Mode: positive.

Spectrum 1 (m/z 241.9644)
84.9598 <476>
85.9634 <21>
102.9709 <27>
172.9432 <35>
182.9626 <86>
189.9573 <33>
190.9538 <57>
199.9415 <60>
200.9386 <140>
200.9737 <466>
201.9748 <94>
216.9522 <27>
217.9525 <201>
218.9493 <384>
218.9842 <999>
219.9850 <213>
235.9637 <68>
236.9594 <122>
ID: Reads as inorganic or metal-containing ion. Confidence 0.80. The spectrum may be mixed. Observed at 0.7 min. CE 30.

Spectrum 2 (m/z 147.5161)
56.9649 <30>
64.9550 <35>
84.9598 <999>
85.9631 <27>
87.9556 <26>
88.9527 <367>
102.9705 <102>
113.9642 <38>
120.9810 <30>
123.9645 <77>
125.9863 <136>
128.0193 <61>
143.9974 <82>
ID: Reads as inorganic or metal-containing ion. Confidence 0.65. The spectrum may be mixed. Observed at 0.7 min. CE 30.

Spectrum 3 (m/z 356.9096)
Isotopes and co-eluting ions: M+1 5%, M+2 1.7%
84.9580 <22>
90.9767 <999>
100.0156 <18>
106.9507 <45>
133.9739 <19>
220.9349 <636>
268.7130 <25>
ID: Reads as inorganic or metal-containing ion. Confidence 0.65. Observed at 0.7 min. CE 30.

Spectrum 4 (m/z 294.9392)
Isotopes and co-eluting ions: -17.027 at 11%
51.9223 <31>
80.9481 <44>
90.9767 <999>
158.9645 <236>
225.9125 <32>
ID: Reads as inorganic or metal-containing ion. Confidence 0.80. Observed at 0.8 min. CE 30.

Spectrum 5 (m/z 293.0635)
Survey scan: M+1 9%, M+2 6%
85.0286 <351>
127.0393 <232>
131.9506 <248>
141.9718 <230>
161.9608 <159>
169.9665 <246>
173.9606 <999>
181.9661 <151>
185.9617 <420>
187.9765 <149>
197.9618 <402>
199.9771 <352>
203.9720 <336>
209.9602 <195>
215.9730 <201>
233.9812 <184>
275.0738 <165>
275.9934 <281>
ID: Composition C9H18KO8+; not identified further. This ion alone may not settle the call. Some main peaks are unassigned, so the spectrum may be mixed. Observed at 0.8 min. CE 30.

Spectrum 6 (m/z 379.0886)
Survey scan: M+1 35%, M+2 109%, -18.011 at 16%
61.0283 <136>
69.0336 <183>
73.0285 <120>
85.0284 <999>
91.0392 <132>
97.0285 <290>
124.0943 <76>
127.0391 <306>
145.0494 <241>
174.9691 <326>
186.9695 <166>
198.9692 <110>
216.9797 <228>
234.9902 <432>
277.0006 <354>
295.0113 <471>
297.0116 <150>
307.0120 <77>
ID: Reads as multiply charged ion. This ion alone may not settle the call. Confidence 0.90. Observed at 0.8 min. CE 30.

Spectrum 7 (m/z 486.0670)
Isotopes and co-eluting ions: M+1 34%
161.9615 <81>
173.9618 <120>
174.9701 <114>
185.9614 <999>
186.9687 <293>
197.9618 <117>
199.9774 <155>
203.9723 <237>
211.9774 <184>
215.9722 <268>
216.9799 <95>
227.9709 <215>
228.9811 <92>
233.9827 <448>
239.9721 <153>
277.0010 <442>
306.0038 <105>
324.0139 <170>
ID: Reads as inorganic or metal-containing ion. Confidence 0.65. Observed at 0.8 min. CE 30.

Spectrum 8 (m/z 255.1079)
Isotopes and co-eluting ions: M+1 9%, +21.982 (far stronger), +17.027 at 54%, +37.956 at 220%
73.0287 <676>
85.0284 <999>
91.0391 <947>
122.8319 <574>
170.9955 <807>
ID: Ion C9H19O8+, likely [M+H]+ of C9H18O8; structure open. Confidence 0.71. Observed at 0.8 min. CE 30.
Possible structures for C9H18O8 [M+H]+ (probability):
  OCC(O)COC1OC(CO)C(O)C(O)C1O (37%)
  2-(alpha-galactosyl)glycerol, OCC(CO)OC1OC(CO)C(O)C(O)C1O (22%)
  none of these (41%)
Fragment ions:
  73.0287 = C3H5O2+ loss of C6H14O6
  85.0284 = C4H5O2+ loss of C5H14O6
  91.0391 = C3H7O3+ loss of C6H12O5

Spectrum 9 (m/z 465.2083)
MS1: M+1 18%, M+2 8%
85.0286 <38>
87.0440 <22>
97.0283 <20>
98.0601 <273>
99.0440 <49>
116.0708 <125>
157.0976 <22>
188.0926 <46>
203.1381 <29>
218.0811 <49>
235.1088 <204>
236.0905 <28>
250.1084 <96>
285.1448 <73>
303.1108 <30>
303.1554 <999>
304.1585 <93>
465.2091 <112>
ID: [M+H]+ of C19H32N2O11; a weak lead is COC1=C(NC(CCC(N)=O)COC2OC(CO)C(O)C(O)C2O)CC(O)(CO)CC1=O or something close to it. Confidence 0.51. Observed at 0.8 min. CE 30.
Possible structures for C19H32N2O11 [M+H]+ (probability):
  COC1=C(NC(CCC(N)=O)COC2OC(CO)C(O)C(O)C2O)CC(O)(CO)CC1=O (26%)
  COC1=C(NC(CCC(N)=O)COC2C(CO)OC(O)C(O)C2O)CC(O)(CO)CC1=O (13%)
  none of these (61%)
Fragment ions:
  98.0601 = C5H8NO+
  99.0440 = C5H7O2+
  116.0708 = C5H10NO2+
  188.0926 = C8H14NO4+
  218.0811 = C12H12NO3+
  235.1088 = C12H15N2O3+
  250.1084 = C13H16NO4+
  285.1448 = C13H21N2O5+ loss of C6H12O6
  303.1554 = C13H23N2O6+ loss of C6H10O5
  465.2091 = precursor

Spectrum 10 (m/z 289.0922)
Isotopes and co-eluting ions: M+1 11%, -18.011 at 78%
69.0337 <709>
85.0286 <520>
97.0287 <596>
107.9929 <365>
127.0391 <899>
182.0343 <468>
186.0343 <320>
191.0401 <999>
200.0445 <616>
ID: Composition C12H17O8+; not identified further. This ion alone may not settle the call. Some main peaks are unassigned, so the spectrum may be mixed. Observed at 0.8 min. CE 30.

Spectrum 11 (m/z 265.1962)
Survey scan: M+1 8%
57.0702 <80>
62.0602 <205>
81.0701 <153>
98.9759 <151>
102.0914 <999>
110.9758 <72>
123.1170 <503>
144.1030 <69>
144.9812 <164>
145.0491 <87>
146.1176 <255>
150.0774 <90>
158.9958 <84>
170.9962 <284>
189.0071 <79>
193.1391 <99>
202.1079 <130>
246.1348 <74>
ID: Reads as multiply charged ion. This ion alone may not settle the call. Confidence 0.90. Observed at 0.9 min. CE 30.

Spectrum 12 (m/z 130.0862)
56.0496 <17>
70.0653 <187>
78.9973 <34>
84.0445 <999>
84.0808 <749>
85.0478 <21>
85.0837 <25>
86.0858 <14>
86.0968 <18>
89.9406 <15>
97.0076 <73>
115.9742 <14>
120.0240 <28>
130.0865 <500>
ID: Tentatively Pipecolic acid, O=C(O)C1CCCCN1 (C6H11NO2, [M+H]+). Class: Carboxylic acids and derivatives. Confidence 0.69. Observed at 0.9 min. CE 30.
Possible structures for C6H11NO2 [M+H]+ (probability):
  Pipecolic acid, O=C(O)C1CCCCN1 (69%)
  none of these (31%)
Fragment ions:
  70.0653 = C4H8N+ loss of C2H4O2
  84.0445 = C4H6NO+ loss of C2H6O
  84.0808 = C5H10N+ loss of CH2O2
  130.0865 = precursor

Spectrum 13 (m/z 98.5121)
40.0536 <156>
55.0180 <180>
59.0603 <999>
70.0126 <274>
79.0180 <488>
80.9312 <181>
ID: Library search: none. No formula scored well. Observed at 0.9 min. CE 30.

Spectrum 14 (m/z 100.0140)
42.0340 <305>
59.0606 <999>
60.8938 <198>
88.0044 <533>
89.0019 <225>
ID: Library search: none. No formula scored well. The spectrum may be mixed. Observed at 1.0 min. CE 30.

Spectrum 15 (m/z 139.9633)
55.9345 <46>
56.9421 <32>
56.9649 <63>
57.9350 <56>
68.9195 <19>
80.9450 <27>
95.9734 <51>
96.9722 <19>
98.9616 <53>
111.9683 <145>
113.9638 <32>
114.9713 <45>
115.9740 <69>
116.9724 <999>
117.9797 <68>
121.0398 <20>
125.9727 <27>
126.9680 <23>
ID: Reads as inorganic or metal-containing ion. Confidence 0.80. The spectrum may be mixed. Observed at 1.1 min. CE 30.

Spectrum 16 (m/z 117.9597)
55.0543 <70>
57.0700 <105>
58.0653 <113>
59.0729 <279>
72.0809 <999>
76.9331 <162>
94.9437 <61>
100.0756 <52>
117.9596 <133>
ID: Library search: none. No formula scored well. The spectrum may be mixed. Observed at 1.2 min. CE 30.

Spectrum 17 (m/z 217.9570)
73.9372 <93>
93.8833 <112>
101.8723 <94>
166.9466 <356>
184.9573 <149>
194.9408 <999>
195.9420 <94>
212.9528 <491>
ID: Reads as inorganic or metal-containing ion. Confidence 0.80. Observed at 1.2 min. CE 30.

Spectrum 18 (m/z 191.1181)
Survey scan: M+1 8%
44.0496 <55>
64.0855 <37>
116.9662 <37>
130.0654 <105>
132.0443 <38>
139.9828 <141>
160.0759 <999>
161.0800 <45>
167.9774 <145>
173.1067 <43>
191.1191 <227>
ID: Ion C11H15N2O+, likely [M+H]+ of C11H14N2O; structure open. Confidence 0.73. Observed at 1.3 min. CE 30.
Possible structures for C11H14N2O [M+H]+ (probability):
  N-Methylserotonin, CNCCc1c[nH]c2ccc(O)cc12 (16%)
  3-(1,3-benzoxazol-2-yl)-N-methylpropan-1-amine, CNCCCc1nc2ccccc2o1 (8%)
  2-HO-NMT, CNCCC1C(=O)Nc2ccccc21 (8%)
  none of these (68%)
Fragment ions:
  44.0496 = C2H6N+ loss of C9H9NO
  130.0654 = C9H8N+ loss of C2H7NO
  160.0759 = C10H10NO+ loss of CH5N
  173.1067 = C11H13N2+ loss of H2O
  191.1191 = precursor

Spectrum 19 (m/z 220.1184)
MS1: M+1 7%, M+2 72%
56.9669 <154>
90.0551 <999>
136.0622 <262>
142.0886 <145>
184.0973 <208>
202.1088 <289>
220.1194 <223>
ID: [M+H]+ of C9H17NO5, probably pantothenic acid, CC(C)(CO)C(O)C(=O)NCCC(=O)O. A better scan would help confirm this. Confidence 0.81. Observed at 1.3 min. CE 30.
Possible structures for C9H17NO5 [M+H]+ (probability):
  pantothenic acid, CC(C)(CO)C(O)C(=O)NCCC(=O)O (81%)
  none of these (19%)
Fragment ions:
  90.0551 = C3H8NO2+ loss of C6H10O3
  184.0973 = C9H14NO3+ loss of 2 H2O
  220.1194 = precursor

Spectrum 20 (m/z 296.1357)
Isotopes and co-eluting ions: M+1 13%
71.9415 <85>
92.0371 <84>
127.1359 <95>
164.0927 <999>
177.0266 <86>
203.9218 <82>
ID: Tentatively N6,N6-Dimethyladenosine, CN(C)c1ncnc2c1ncn2C1OC(CO)C(O)C1O (C12H17N5O4, [M+H]+). Confidence 0.52. Observed at 1.6 min. CE 30.
Possible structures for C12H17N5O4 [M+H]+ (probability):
  N6,N6-Dimethyladenosine, CN(C)c1ncnc2c1ncn2C1OC(CO)C(O)C1O (52%)
  none of these (48%)
Fragment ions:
  164.0927 = C7H10N5+ loss of C5H8O4

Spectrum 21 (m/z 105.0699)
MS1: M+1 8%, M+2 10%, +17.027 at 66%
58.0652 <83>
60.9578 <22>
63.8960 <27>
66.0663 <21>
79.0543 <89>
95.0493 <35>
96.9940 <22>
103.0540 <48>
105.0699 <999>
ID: Composition C8H9+; not identified further. Observed at 1.8 min. CE 30.

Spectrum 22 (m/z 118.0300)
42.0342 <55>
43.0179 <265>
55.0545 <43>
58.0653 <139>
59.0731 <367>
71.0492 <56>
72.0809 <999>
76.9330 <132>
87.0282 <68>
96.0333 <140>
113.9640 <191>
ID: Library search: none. No formula scored well. Low-mass fragments fit 42.0342 C2H4N+. The spectrum may be mixed. Observed at 2.2 min. CE 30.

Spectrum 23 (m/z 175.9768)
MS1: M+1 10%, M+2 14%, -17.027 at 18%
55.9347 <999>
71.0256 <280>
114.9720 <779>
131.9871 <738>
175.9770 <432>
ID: Reads as inorganic or metal-containing ion. Confidence 0.65. Observed at 2.2 min. CE 30.

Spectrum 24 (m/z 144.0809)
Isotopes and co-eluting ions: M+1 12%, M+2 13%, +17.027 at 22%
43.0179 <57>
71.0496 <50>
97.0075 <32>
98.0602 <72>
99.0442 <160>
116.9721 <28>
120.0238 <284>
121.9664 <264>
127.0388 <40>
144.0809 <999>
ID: Tentative composition C10H10N+. The call may need more than this one scan. Observed at 2.9 min. CE 30.

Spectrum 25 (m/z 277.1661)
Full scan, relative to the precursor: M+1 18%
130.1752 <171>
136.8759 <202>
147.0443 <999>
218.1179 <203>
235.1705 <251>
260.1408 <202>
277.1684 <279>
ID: [M+H]+ of C14H20N4O2; probably Coumaroyl agmatine, NC(N)=NCCCCNC(=O)C=Cc1ccc(O)cc1 or a near isomer. Class: Cinnamic acids and derivatives. Confidence 0.88. Observed at 3.3 min. CE 30.
Possible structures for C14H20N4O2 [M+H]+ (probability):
  Coumaroyl agmatine, NC(N)=NCCCCNC(=O)C=Cc1ccc(O)cc1 (43%)
  none of these (57%)
Fragment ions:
  147.0443 = C9H7O2+ loss of C5H14N4
  218.1179 = C13H16NO2+ loss of CH5N3
  277.1684 = precursor

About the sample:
Mass spectrometer: Thermo Orbitrap Exploris 120
Study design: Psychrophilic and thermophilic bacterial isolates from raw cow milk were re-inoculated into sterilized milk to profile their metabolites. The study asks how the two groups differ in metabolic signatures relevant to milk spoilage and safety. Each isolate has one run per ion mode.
Group: thermophile
Strain: isolate CR2
Treatment: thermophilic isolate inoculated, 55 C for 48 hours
Method: positive ion mode
Material: sterilized milk culture
Dataset: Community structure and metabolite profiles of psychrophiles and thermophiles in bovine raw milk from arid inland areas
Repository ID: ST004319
